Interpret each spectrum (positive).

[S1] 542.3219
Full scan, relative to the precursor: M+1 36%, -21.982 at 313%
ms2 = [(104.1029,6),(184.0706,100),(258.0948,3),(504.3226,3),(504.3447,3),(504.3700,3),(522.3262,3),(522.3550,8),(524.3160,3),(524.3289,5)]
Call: The ion is C28H49NO7P+. Elutes at 180 s.

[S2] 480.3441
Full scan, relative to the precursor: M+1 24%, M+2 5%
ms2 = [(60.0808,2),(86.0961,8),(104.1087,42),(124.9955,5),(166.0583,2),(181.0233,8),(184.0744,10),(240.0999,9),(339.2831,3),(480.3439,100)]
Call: Likely formula C24H50NO6P ([M+H]+, ion C24H51NO6P+). Elutes at 181 s.

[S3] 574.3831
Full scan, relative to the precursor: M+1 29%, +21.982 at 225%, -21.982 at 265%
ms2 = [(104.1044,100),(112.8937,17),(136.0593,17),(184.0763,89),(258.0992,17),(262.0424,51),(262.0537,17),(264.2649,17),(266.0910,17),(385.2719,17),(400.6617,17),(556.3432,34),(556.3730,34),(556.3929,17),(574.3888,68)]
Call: Ion formula probably C28H58NNaO7P+. Elutes at 181 s.

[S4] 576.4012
ms2 = [(86.0961,6,"C5H12N+"),(104.1101,91),(114.8912,6),(184.0725,100,"C5H15NO4P+"),(258.0948,6),(558.3536,12),(558.3669,23),(558.3901,33,"C30H57NO6P+ (loss of H2O)"),(558.4233,12),(574.3517,6)]
Call: Probably LPC 22:2 or its isomer PC O-22:2, C30H58NO7P, as [M+H]+. Elutes at 181 s.

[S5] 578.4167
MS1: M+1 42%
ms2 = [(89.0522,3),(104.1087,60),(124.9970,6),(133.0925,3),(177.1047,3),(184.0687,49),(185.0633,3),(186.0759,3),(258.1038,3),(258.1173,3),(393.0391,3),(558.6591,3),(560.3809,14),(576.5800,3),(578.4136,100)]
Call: Ion formula probably C30H61NO7P+. This scan alone may not settle the call. Elutes at 181 s.

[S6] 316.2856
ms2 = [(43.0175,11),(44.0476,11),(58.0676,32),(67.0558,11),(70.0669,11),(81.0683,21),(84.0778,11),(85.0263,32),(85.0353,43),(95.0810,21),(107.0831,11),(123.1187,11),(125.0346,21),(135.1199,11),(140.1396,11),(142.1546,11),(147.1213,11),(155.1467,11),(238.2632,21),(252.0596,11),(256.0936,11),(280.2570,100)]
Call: The ion is C18H38NO3+. This scan alone may not settle the call. Much of the strong signal is not assigned to this ion. Elutes at 181 s.

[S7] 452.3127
ms2 = [(44.0476,4),(60.0840,2),(71.0703,2),(83.0822,2),(86.0947,9),(89.0574,2),(104.1071,37,"C5H14NO+"),(124.9985,9,"C2H6O4P+"),(125.0063,4),(155.0033,2),(166.0671,4),(181.0231,17),(184.0742,9),(240.0996,9),(240.1192,2),(269.2311,2),(280.2946,9),(280.3111,4),(298.3044,9),(298.3214,4),(311.2493,6),(434.2962,2),(452.3165,100,"precursor")]
Call: Tentatively the lipid LPC O-14:1 (C22H46NO6P, [M+H]+). This scan alone may not settle the call. Elutes at 181 s.

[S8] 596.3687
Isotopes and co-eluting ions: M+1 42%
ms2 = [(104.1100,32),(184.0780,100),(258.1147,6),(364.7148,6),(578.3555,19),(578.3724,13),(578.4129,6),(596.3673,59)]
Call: Ion formula probably C32H55NO7P+. This scan alone may not settle the call. Much of the strong signal is not assigned to this ion. Elutes at 182 s.

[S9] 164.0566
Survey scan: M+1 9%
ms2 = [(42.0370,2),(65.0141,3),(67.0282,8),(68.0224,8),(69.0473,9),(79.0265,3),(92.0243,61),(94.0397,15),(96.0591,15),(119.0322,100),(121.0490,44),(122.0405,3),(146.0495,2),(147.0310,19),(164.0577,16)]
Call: The ion is C6H6N5O+. This scan alone may not settle the call. Much of the strong signal is not assigned to this ion. Elutes at 182 s.

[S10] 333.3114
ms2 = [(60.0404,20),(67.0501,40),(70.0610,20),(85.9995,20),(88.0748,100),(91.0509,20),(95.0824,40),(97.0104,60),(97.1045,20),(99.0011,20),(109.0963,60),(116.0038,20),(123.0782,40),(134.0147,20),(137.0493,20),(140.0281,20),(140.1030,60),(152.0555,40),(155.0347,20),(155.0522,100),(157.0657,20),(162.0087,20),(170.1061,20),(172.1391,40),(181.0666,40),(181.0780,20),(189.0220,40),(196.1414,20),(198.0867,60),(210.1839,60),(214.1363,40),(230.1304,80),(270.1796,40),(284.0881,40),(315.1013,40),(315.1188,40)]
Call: Ion formula probably C18H41N2O3+. Another ion of the same compound would help confirm this. Much of the strong signal is not assigned to this ion. The spectrum may be mixed. Elutes at 182 s.

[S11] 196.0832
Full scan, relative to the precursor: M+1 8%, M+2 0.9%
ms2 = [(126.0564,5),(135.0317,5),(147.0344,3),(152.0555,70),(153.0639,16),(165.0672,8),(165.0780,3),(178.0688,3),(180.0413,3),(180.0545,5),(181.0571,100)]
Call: Ion formula probably C7H10N5O2+. This spectrum alone may not be enough to confirm it. Much of the strong signal is not assigned to this ion. Elutes at 183 s.

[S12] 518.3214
ms2 = [(60.0448,4),(86.0895,4),(104.1085,12),(133.0907,4),(136.0624,4),(146.9713,4),(146.9833,12,"C4H4O4P+"),(149.1291,4),(184.0741,85),(236.2329,4),(245.2261,4),(250.2646,12),(256.2600,4),(262.2513,100,"C18H32N+"),(264.2554,8),(264.2759,12),(280.2569,16),(280.2734,12),(282.2861,4),(377.2894,8),(459.2223,8),(459.2554,12),(459.2705,12),(500.2812,4),(500.3127,4),(500.4635,4),(500.4855,8),(508.3851,4),(518.3282,8,"precursor")]
Call: The ion is C26H49NO7P+. Class: Glycerophospholipids. This scan alone may not settle the call. The spectrum may be mixed. Elutes at 183 s.

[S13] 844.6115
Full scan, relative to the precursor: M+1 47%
ms2 = [(184.0665,2),(184.0798,2,"C5H14NO6+"),(252.2715,2),(262.2604,1),(264.2645,6),(282.2766,2,"C18H36NO+"),(490.5074,2),(501.4857,2,"C31H65O4+"),(502.5121,9),(504.5018,2),(520.5220,5),(520.5477,2,"C35H70NO+"),(682.5316,1),(682.5610,1,"C40H76NO7+"),(719.5599,2,"C40H79O10+"),(719.5977,3,"C41H83O9+"),(826.6058,2,"C46H84NO11+ (loss of H2O)"),(841.9358,1),(844.6005,100)]
Call: Tentatively the lipid Hex2Cer 34:1;O2 (C46H87NO13, [M+H-H2O]+). This scan alone may not settle the call. Elutes at 183 s.

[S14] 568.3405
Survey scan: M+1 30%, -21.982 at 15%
ms2 = [(86.0973,4),(104.1057,97,"C5H14NO+"),(184.0741,100),(258.1057,3),(550.3329,19),(568.3385,93,"precursor")]
Call: The ion is C28H52NNaO7P+. Class: Glycerophospholipids. Another ion of the same compound would help confirm this. Elutes at 184 s.

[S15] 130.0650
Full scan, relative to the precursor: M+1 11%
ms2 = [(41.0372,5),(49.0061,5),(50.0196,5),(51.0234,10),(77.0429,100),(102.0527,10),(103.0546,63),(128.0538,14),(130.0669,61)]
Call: Neutral losses: HCN to 103.0546. Small ions: 103.0546 C8H7+, 51.0234 C4H3+. Elutes at 184 s.

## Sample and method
Species: Homo sapiens
Acquired on: ABI Sciex 6600 TripleTOF
Strain: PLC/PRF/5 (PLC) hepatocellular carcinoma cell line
Material: Cultured cells
Genotype: wild type
Run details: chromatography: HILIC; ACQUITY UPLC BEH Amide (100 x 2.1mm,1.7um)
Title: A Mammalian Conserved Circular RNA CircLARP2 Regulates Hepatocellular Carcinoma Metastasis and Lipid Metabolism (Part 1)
